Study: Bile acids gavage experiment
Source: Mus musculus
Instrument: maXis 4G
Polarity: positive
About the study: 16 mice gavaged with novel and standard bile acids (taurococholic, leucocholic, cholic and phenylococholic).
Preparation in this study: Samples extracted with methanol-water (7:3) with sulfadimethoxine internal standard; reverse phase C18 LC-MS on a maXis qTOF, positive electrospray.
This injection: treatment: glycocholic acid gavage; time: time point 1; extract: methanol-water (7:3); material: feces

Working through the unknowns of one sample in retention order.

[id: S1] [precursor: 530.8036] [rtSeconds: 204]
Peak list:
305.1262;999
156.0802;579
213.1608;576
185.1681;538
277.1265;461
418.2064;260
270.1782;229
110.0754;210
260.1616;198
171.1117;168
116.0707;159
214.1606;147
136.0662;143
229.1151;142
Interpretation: Low-mass fragments fit 116.0707 C5H10NO2+.

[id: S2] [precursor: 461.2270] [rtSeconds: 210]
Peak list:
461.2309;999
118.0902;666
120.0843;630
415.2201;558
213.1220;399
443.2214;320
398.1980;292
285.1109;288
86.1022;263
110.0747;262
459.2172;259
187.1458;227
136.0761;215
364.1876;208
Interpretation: Neutral losses: H2O to 443.2214.

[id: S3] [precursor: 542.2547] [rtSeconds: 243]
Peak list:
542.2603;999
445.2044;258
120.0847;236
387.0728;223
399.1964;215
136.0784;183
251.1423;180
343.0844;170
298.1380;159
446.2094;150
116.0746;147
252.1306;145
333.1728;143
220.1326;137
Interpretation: Tentative composition C26H40NO11+. The call may need more than this one scan.

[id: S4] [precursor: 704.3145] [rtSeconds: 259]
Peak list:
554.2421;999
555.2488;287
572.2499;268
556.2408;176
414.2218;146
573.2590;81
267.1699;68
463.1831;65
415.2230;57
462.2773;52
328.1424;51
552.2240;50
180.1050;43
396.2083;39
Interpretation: Candidate ion formulas, none certain: C39H50N3O5S2+ (100% of fragment height).

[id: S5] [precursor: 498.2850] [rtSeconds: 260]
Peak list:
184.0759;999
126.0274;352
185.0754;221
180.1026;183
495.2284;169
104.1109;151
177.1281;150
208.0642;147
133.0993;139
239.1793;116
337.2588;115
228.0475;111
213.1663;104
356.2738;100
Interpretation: Unknown.

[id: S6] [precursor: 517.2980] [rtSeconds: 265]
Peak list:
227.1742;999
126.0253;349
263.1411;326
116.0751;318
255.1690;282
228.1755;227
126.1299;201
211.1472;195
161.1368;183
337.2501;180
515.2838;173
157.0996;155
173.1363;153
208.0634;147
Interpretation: Unknown.

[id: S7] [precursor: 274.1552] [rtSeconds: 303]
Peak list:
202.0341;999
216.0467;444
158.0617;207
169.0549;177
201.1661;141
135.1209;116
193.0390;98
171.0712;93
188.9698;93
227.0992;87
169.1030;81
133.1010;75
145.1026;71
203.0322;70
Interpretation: Low-mass fragments fit 145.1026 C11H13+, 133.1010 C10H13+.

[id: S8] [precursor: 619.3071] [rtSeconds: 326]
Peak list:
619.3095;999 "C34H43N4O7+ (precursor)"
148.0060;886
502.2608;739 "C31H36NO5+"
484.2454;619
520.2701;579 "C31H38NO6+ (loss of C3H5N3O)"
395.2567;438
540.0035;373
477.9924;297
522.2519;293
315.1686;251
485.2527;225
476.2458;211 "C29H34NO5+"
202.0860;203 "C12H12NO2+"
521.2741;185
Interpretation: Tentative composition C34H43N4O7+. The call may need more than this one scan.

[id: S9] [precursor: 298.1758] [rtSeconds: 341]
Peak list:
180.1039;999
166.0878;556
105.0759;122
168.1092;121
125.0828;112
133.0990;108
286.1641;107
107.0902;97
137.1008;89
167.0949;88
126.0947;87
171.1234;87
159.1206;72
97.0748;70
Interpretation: Low-mass fragments fit 166.0878 C9H12NO2+.

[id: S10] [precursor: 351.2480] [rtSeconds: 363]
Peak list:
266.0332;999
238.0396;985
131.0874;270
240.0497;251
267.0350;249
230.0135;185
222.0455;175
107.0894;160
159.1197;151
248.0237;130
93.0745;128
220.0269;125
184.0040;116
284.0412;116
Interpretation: Unassigned.

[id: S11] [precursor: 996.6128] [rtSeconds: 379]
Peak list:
604.3239;999 "C27H52NNaO10P+"
605.3291;360
192.0660;142 "C10H10NO3+"
606.3369;92
583.3440;62
620.2872;55
193.0655;42 "C14H9O+"
582.3398;34
419.1862;28
520.3474;20
Interpretation: Tentative composition C48H97NNaO14P2+. This ion alone may not settle the call.

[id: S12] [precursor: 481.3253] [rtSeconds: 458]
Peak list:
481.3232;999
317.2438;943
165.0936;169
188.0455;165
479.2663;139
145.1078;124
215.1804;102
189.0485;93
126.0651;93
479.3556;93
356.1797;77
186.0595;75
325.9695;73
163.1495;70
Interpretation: Low-mass fragments fit 163.1495 C12H19+, 145.1078 C5H13N4O+.

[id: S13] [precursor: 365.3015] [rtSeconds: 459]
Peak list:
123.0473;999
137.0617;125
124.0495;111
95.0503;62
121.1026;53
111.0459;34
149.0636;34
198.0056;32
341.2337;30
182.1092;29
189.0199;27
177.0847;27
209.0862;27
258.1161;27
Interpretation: Tentative composition C23H41O3+. This scan alone may not settle the call. Much of the strong signal is not assigned to this ion.

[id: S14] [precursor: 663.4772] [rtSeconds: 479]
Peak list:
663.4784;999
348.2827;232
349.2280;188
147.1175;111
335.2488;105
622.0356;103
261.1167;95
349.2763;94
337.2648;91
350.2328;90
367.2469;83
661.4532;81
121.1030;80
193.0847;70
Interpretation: Low-mass fragments fit 147.1175 C11H15+.

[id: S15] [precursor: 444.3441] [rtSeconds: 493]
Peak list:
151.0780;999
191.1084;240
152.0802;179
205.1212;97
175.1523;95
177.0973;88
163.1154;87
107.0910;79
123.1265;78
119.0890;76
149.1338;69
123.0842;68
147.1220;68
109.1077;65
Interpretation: Tentative composition C28H46NO3+. Much of the strong signal is not assigned to this ion.
